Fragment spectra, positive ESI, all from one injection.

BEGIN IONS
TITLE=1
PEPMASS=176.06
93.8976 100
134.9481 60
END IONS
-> Likely inorganic or metal-containing ion. A better scan would help confirm this. Estimated probability 0.78. Retention 738 s.

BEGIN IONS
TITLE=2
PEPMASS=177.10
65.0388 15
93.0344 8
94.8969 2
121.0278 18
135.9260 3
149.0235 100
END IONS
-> Likely inorganic or metal-containing ion. A better scan would help confirm this. Estimated probability 0.78. Retention 742 s.

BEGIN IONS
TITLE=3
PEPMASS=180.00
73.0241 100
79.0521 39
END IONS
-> Likely inorganic or metal-containing ion. A better scan would help confirm this. Estimated probability 0.78. Retention 826 s.

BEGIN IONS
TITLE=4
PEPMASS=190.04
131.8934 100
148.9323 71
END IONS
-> Likely inorganic or metal-containing ion. A better scan would help confirm this. Estimated probability 0.78. Retention 726 s.

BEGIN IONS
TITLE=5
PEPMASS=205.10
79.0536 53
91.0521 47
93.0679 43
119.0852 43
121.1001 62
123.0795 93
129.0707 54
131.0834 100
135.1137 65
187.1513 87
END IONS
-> No formula scored well. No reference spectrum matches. Retention 799 s.

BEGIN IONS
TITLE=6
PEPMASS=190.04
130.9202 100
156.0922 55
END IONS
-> Likely inorganic or metal-containing ion. A better scan would help confirm this. Estimated probability 0.78. Retention 757 s.

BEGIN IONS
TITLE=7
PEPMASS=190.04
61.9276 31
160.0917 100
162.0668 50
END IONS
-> Likely inorganic or metal-containing ion. A better scan would help confirm this. Estimated probability 0.78. Retention 845 s.

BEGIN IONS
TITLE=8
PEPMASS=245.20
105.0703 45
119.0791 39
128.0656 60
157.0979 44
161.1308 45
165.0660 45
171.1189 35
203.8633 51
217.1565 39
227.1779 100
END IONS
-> Likely inorganic or metal-containing ion. A better scan would help confirm this. Estimated probability 0.78. Retention 800 s.

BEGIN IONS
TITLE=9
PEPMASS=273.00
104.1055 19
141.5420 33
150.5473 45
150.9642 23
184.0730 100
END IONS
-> Likely inorganic or metal-containing ion. A better scan would help confirm this. Estimated probability 0.78. Retention 837 s.

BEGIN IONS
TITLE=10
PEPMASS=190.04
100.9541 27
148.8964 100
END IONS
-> Likely inorganic or metal-containing ion. A better scan would help confirm this. Estimated probability 0.78. Retention 733 s.

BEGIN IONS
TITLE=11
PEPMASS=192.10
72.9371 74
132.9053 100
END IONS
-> Likely inorganic or metal-containing ion. A better scan would help confirm this. Estimated probability 0.78. Retention 731 s.

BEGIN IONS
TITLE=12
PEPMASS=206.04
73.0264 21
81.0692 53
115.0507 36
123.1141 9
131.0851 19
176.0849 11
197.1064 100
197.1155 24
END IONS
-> Likely inorganic or metal-containing ion. A better scan would help confirm this. Estimated probability 0.78. Retention 747 s.

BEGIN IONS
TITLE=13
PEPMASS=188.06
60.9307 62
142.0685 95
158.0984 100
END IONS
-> Likely inorganic or metal-containing ion. A better scan would help confirm this. Estimated probability 0.78. Retention 834 s.

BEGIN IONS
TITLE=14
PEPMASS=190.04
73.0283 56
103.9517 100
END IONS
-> Likely inorganic or metal-containing ion. A better scan would help confirm this. Estimated probability 0.78. Retention 780 s.

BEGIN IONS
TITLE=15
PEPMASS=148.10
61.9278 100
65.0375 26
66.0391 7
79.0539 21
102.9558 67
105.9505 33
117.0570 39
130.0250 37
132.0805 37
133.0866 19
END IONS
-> Likely inorganic or metal-containing ion. A better scan would help confirm this. Estimated probability 0.78. Retention 806 s.

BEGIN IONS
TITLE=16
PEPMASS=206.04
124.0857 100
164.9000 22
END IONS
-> Likely inorganic or metal-containing ion. A better scan would help confirm this. Estimated probability 0.78. Retention 806 s.

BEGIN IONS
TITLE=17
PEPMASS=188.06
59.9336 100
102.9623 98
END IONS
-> Likely inorganic or metal-containing ion. A better scan would help confirm this. Estimated probability 0.78. Retention 837 s.

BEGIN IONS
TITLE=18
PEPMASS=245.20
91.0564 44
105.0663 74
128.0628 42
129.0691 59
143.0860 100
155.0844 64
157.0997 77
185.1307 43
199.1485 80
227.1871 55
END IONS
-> Low-mass fragments fit 143.0860 C11H11+. No formula scored well. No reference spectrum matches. Retention 746 s.

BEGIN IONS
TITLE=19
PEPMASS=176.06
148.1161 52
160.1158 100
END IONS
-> Likely inorganic or metal-containing ion. A better scan would help confirm this. Estimated probability 0.78. Retention 757 s.

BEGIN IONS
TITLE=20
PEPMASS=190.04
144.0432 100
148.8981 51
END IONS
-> Likely inorganic or metal-containing ion. A better scan would help confirm this. Estimated probability 0.78. Retention 822 s.

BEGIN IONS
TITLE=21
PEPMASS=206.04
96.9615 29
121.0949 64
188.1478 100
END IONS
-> Likely inorganic or metal-containing ion. A better scan would help confirm this. Estimated probability 0.78. Retention 757 s.

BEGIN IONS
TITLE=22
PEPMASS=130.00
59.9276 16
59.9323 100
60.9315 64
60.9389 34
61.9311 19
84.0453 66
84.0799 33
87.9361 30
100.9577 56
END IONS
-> Likely inorganic or metal-containing ion. A better scan would help confirm this. Estimated probability 0.78. Retention 745 s.

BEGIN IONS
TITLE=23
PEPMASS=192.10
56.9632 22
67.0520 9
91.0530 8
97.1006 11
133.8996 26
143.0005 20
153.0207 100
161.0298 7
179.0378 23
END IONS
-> Likely inorganic or metal-containing ion. A better scan would help confirm this. Estimated probability 0.78. Retention 765 s.

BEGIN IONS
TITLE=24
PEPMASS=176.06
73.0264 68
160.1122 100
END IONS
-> Likely inorganic or metal-containing ion. A better scan would help confirm this. Estimated probability 0.78. Retention 723 s.

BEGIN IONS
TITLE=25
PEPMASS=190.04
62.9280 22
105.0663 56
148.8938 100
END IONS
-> Likely inorganic or metal-containing ion. A better scan would help confirm this. Estimated probability 0.78. Retention 778 s.

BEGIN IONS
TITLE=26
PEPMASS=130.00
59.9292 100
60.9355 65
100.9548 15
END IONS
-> Likely inorganic or metal-containing ion. A better scan would help confirm this. Estimated probability 0.78. Retention 838 s.

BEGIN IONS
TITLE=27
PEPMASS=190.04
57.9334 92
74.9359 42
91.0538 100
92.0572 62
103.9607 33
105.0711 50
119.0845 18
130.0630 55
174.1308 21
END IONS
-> Likely inorganic or metal-containing ion. A better scan would help confirm this. Estimated probability 0.78. Retention 788 s.

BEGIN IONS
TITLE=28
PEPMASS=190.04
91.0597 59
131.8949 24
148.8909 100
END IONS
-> Likely inorganic or metal-containing ion. A better scan would help confirm this. Estimated probability 0.78. Retention 736 s.

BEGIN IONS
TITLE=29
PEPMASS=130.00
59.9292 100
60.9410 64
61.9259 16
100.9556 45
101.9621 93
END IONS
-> Likely inorganic or metal-containing ion. Estimated probability 0.80. Retention 844 s.

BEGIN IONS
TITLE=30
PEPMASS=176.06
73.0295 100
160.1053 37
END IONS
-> Likely inorganic or metal-containing ion. A better scan would help confirm this. Estimated probability 0.78. Retention 847 s.

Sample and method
Species: Mus musculus
MS platform: ABI Sciex 5600 TripleTOF
Material: serum
Treatment: none (chow diet)
Genotype: wild type
Run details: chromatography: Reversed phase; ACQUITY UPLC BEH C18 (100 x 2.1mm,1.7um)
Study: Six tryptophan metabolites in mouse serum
